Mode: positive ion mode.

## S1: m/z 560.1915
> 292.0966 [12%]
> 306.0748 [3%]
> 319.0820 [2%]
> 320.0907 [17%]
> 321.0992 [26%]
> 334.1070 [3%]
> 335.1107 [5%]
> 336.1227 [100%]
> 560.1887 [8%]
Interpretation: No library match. Tentative formulas, best first: C31H30NO9+ (93% of fragment height). If right, neutral C31H29NO9, [M+H]+. If C31H30NO9+: main product ions: 336.1227 C20H18NO4+, 320.0907 C19H14NO4+, 292.0966 C18H14NO3+. Energy setting: 27.5.

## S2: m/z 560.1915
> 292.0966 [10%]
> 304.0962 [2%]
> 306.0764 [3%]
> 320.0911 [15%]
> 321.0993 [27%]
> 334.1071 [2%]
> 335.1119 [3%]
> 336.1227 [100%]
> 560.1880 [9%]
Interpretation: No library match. Tentative formulas, best first: C31H30NO9+ (100% of fragment height). If right, neutral C31H29NO9, [M+H]+. If C31H30NO9+: main product ions: 336.1227 C20H18NO4+, 320.0911 C19H14NO4+, 292.0966 C18H14NO3+. Energy setting: 27.5.

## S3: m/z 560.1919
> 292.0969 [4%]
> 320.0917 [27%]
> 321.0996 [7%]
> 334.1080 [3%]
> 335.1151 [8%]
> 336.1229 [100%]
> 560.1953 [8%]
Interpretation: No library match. Tentative formulas, best first: C31H30NO9+ (100% of fragment height). If right, neutral C31H29NO9, [M+H]+. If C31H30NO9+: fragments: 336.1229 C20H18NO4+, 320.0917 C19H14NO4+, 292.0969 C18H14NO3+. Energy setting: 27.5.

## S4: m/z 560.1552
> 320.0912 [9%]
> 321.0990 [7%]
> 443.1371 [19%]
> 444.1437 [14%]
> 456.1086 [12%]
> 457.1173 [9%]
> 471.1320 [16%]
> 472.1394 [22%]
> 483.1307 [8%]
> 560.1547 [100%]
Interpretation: Ion C30H26NO10+, likely [M+H]+ of C30H25NO10; structure open. Estimated probability 0.74. Energy setting: 27.5.
Peak assignments: m/z 560.1547 C30H26NO10+ precursor | m/z 483.1307 C25H23O10+ loss of C5H3N | m/z 472.1394 C27H22NO7+ loss of C3H4O3 | m/z 471.1320 C27H21NO7+• | m/z 457.1173 C26H19NO7+• | m/z 456.1086 C26H18NO7+ loss of C4H8O3 | m/z 444.1437 C26H22NO6+ loss of C4H4O4 | m/z 443.1371 C26H21NO6+• | m/z 321.0990 C19H15NO4+• | m/z 320.0912 C19H14NO4+

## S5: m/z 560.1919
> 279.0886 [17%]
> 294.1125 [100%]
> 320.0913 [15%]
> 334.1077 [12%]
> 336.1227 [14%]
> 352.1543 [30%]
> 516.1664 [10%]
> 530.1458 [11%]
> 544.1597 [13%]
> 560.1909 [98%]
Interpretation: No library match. Tentative formulas, best first: C31H30NO9+ (92% of fragment height). If right, neutral C31H29NO9, [M+H]+. If C31H30NO9+: fragments: 544.1597 C30H26NO9+, 530.1458 C29H24NO9+, 516.1664 C29H26NO8+, 352.1543 C21H22NO4+, 336.1227 C20H18NO4+, 334.1077 C20H16NO4+, 320.0913 C19H14NO4+, 294.1125 C18H16NO3+. Energy setting: 27.5.

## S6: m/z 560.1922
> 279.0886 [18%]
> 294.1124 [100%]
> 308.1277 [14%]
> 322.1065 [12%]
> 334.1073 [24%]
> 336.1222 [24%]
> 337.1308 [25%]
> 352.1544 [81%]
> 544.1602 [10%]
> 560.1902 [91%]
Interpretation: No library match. Tentative formulas, best first: C31H30NO9+ (92% of fragment height). If right, neutral C31H29NO9, [M+H]+. If C31H30NO9+: main product ions: 544.1602 C30H26NO9+, 352.1544 C21H22NO4+, 336.1222 C20H18NO4+, 334.1073 C20H16NO4+, 322.1065 C19H16NO4+, 308.1277 C19H18NO3+, 294.1124 C18H16NO3+. Energy setting: 27.5.

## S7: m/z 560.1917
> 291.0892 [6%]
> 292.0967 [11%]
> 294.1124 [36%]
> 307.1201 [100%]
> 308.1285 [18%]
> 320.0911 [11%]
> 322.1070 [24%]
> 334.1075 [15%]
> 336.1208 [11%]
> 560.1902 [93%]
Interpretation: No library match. Tentative formulas, best first: C31H30NO9+ (93% of fragment height). If right, neutral C31H29NO9, [M+H]+. If C31H30NO9+: peaks explained: 334.1075 C20H16NO4+, 322.1070 C19H16NO4+, 320.0911 C19H14NO4+, 308.1285 C19H18NO3+, 294.1124 C18H16NO3+, 292.0967 C18H14NO3+. Energy setting: 27.5.

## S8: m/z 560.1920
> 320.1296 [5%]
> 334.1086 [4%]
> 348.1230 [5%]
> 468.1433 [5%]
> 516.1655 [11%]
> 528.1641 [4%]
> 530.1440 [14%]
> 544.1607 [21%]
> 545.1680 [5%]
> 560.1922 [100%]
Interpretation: Ion C31H30NO9+, likely [M+H]+ of C31H29NO9; structure open. Estimated probability 0.83. Energy setting: 27.5.
Peak assignments: m/z 560.1922 C31H30NO9+ precursor | m/z 545.1680 C30H27NO9+• | m/z 544.1607 C30H26NO9+ loss of CH4 | m/z 530.1440 C29H24NO9+ loss of C2H6 | m/z 528.1641 C30H26NO8+ loss of CH4O | m/z 516.1655 C29H26NO8+ loss of C2H4O | m/z 468.1433 C28H22NO6+ loss of C3H8O3 | m/z 348.1230 C21H18NO4+ | m/z 334.1086 C20H16NO4+ | m/z 320.1296 C20H18NO3+

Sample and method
Source given for the study: Coptis chinensis
Acquired on: Q Exactive
Study: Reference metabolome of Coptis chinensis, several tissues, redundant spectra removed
